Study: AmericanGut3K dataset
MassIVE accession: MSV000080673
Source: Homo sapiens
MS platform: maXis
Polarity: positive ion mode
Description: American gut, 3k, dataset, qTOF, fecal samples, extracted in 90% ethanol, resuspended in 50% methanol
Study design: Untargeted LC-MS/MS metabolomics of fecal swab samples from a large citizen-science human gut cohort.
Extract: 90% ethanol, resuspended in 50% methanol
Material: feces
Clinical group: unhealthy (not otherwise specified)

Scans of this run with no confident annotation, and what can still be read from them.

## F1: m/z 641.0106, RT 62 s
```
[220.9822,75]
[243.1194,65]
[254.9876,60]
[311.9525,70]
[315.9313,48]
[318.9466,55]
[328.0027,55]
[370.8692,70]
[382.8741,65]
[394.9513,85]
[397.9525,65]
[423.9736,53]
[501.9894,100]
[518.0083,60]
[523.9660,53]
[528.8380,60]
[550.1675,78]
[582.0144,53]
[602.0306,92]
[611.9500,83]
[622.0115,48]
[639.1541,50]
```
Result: Reads as inorganic or metal-containing ion. Estimated probability 0.65.

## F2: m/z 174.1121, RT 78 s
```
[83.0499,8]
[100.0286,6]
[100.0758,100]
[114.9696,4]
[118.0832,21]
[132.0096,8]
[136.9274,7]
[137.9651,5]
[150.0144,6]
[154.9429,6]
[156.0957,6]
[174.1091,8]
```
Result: Likely formula C8H15NO3 ([M+H]+, ion C8H16NO3+). A better scan would help confirm this. Estimated probability 0.85.
Annotated peaks: 100.0758: C5H10NO+ loss of C3H6O2

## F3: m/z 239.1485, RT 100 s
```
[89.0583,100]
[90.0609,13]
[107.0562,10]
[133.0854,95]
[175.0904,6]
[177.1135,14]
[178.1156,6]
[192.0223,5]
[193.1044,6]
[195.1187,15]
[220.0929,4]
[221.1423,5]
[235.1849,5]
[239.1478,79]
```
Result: [M+H]+ of C10H22O6, probably pentaethylene glycol, OCCOCCOCCOCCOCCO. A better scan would help confirm this. Estimated probability 0.74.
Annotated peaks: 89.0583: C4H9O2+ (piece *CCOCCO); 133.0854: C6H13O3+ (piece *CCOCCOCCO); 239.1478: C10H23O6+ precursor
Ranked candidates for C10H22O6 [M+H]+: pentaethylene glycol, OCCOCCOCCOCCOCCO (74%); none of these (26%)

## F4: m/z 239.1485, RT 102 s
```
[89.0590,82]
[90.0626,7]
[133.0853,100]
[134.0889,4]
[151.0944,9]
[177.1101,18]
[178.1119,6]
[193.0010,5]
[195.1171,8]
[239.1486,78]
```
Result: [M+H]+ of C10H22O6, probably pentaethylene glycol, OCCOCCOCCOCCOCCO. A better scan would help confirm this. Estimated probability 0.86.
Annotated peaks: 89.0590: C4H9O2+ (piece *CCOCCO); 133.0853: C6H13O3+ (piece *CCOCCOCCO); 177.1101: C8H17O4+ (piece *CCOCCOCCOCCO); 239.1486: C10H23O6+ precursor
Ranked candidates for C10H22O6 [M+H]+: pentaethylene glycol, OCCOCCOCCOCCOCCO (86%); none of these (14%)

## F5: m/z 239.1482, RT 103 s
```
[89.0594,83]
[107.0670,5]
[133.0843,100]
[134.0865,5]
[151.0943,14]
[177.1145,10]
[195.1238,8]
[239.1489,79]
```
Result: [M+H]+ of C10H22O6, probably pentaethylene glycol, OCCOCCOCCOCCOCCO. A better scan would help confirm this. Estimated probability 0.86.
Annotated peaks: 89.0594: C4H9O2+ (piece *CCOCCO); 133.0843: C6H13O3+ (piece *CCOCCOCCO); 239.1489: C10H23O6+ precursor
Ranked candidates for C10H22O6 [M+H]+: pentaethylene glycol, OCCOCCOCCOCCOCCO (86%); none of these (14%)

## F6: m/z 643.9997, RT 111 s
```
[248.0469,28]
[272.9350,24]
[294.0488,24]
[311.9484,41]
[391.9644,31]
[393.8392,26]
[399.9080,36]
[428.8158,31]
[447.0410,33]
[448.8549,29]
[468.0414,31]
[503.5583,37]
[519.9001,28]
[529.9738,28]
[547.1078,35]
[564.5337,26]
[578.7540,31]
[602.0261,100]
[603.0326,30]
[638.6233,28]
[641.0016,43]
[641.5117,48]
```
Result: Reads as inorganic or metal-containing ion. Estimated probability 0.65.

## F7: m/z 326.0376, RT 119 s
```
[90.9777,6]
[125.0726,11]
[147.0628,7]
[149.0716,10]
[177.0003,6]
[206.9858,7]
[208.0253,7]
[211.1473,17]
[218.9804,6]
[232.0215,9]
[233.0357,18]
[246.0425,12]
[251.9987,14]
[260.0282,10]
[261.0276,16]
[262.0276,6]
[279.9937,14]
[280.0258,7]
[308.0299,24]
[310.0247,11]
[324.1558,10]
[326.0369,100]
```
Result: Ion formula probably C11H12N5O3S2+.

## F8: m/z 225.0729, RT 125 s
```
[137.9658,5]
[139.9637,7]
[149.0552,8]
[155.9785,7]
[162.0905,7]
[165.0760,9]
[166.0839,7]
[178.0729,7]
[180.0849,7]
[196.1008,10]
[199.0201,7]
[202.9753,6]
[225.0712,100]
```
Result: Ion formula probably C9H14NaO5+. This ion alone may not settle the call.

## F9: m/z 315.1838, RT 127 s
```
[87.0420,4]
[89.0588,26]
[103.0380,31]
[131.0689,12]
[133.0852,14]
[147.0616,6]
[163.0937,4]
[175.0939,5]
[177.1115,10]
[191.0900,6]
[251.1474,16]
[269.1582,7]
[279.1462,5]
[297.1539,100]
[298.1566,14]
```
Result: Reads as magnesium adduct ion (MgC15H31O3S+). Estimated probability 0.50.

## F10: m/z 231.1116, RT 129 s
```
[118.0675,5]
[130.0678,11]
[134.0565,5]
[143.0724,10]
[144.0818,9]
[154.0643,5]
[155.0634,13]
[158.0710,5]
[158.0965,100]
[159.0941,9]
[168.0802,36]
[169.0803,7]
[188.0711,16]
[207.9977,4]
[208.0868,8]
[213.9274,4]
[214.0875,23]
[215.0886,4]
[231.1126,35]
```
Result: [M+H]+ of C13H14N2O2, probably Tetrahydroharman-3-carboxylic acid, CC1NC(C(=O)O)Cc2c1[nH]c1ccccc21. A better scan would help confirm this. Estimated probability 0.70.
Annotated peaks: 154.0643: C11H8N+ loss of C2H7NO2; 158.0965: C11H12N+ loss of C2H3NO2; 168.0802: C12H10N+ loss of CH5NO2; 231.1126: C13H15N2O2+ precursor
Ranked candidates for C13H14N2O2 [M+H]+: Tetrahydroharman-3-carboxylic acid, CC1NC(C(=O)O)Cc2c1[nH]c1ccccc21 (70%); none of these (30%)

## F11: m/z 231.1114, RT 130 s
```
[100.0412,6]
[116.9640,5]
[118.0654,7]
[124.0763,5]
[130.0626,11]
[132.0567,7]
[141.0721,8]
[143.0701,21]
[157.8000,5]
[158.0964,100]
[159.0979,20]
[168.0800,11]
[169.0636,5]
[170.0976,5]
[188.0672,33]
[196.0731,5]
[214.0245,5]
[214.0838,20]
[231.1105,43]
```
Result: Ion formula probably C13H15N2O2+. A better scan would help confirm this. Estimated probability 0.59.
Annotated peaks: 118.0654: C8H8N+; 158.0964: C11H12N+ loss of C2H3NO2; 168.0800: C12H10N+ loss of CH5NO2; 169.0636: C12H9O+ loss of CH6N2O; 231.1105: C13H15N2O2+ precursor
Ranked candidates for C13H14N2O2 [M+H]+: Tetrahydroharman-3-carboxylic acid, CC1NC(C(=O)O)Cc2c1[nH]c1ccccc21 (46%); none of these (54%)

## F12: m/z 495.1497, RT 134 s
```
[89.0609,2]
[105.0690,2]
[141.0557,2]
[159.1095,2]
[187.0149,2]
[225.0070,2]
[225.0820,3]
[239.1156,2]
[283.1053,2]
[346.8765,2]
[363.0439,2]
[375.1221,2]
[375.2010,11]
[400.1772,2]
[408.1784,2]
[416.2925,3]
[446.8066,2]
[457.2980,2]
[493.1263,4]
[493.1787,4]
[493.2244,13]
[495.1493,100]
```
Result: Low-mass fragments fit 105.0690 C8H9+. No formula scored well. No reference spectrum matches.

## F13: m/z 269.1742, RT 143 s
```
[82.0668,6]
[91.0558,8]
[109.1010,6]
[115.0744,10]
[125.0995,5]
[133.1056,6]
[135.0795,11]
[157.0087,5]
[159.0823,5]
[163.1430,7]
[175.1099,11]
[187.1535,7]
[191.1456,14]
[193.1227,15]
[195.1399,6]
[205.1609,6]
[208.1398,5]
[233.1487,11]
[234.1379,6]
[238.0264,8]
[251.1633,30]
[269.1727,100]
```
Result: Ion formula C15H25O4+; adduct and structure open.

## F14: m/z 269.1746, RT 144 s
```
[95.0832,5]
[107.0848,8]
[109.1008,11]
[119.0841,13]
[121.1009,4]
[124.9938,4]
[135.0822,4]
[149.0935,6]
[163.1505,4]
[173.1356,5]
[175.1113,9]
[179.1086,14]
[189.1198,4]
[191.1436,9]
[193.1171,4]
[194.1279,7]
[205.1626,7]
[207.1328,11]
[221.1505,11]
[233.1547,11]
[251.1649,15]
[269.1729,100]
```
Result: Ion formula C15H25O4+; adduct and structure open.

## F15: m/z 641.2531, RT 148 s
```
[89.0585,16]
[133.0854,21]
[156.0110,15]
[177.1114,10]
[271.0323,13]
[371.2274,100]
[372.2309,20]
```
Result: Low-mass fragments fit 133.0854 C6H13O3+, 89.0585 C4H9O2+. No formula scored well. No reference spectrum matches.

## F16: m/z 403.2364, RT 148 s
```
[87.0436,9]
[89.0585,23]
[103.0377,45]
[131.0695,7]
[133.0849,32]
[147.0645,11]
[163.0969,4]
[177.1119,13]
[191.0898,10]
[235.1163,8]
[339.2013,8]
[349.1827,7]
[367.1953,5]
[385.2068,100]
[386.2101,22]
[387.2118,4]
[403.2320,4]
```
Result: Reads as magnesium adduct ion (MgC14H36N4O6Na+). Estimated probability 0.73.

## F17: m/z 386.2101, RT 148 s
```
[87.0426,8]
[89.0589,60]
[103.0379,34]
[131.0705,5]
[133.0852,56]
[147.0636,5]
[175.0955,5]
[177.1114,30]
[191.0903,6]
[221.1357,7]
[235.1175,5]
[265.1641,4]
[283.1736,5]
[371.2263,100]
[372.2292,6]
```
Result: Reads as magnesium adduct ion (MgC13H34N2O9+). Estimated probability 0.74.

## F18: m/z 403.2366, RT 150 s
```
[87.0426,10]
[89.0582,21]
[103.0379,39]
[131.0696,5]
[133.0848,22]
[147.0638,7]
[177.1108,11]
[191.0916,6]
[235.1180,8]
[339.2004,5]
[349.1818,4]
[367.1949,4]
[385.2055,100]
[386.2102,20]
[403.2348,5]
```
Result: Reads as magnesium adduct ion (MgC14H36N4O6Na+). Estimated probability 0.73.

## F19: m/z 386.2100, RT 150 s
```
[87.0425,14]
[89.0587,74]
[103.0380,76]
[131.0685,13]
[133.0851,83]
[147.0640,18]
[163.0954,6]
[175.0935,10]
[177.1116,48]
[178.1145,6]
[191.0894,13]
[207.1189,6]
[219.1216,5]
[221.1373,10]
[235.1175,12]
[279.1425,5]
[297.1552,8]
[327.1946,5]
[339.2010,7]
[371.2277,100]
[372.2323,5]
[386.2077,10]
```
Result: Reads as magnesium adduct ion (MgC13H34N2O9+). Estimated probability 0.74.

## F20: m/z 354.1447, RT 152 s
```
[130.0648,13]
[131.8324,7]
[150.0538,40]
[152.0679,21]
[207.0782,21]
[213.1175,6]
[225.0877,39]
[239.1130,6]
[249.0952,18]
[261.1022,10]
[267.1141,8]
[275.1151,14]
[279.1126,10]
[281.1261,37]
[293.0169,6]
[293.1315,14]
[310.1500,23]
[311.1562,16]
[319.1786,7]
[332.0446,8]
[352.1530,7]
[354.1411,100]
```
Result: Ion formula probably C19H20N3O4+.

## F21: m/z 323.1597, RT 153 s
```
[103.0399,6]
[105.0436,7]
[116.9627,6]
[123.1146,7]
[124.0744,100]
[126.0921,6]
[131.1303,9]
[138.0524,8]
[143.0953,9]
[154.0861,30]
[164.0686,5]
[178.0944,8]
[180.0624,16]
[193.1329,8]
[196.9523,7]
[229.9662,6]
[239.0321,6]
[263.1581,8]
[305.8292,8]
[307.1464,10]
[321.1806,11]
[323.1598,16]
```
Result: Ion formula probably C16H23N2O5+. A better scan would help confirm this. Estimated probability 0.79.
Annotated peaks: 105.0436: C6H5N2+; 124.0744: C7H10NO+; 154.0861: C8H12NO2+; 193.1329: C11H17N2O+; 323.1598: C16H23N2O5+ precursor

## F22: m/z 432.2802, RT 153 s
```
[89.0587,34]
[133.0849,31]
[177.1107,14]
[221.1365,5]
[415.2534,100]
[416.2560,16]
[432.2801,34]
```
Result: [M+NH4]+ of C18H38O10, probably Nonaethylene glycol, OCCOCCOCCOCCOCCOCCOCCOCCOCCO. Likely class: Organooxygen compounds. Estimated probability 0.87.
Annotated peaks: 89.0587: C4H9O2+ (piece *CCOCCO); 133.0849: C6H13O3+ (piece *CCOCCOCCO); 177.1107: C8H17O4+ (piece *CCOCCOCCOCCO); 221.1365: C10H21O5+ (piece *CCOCCOCCOCCOCCO); 415.2534: C18H39O10+ loss of NH3; 432.2801: C18H42NO10+ precursor
Ranked candidates for C18H38O10 [M+NH4]+: Nonaethylene glycol, OCCOCCOCCOCCOCCOCCOCCOCCOCCO (87%); none of these (13%)
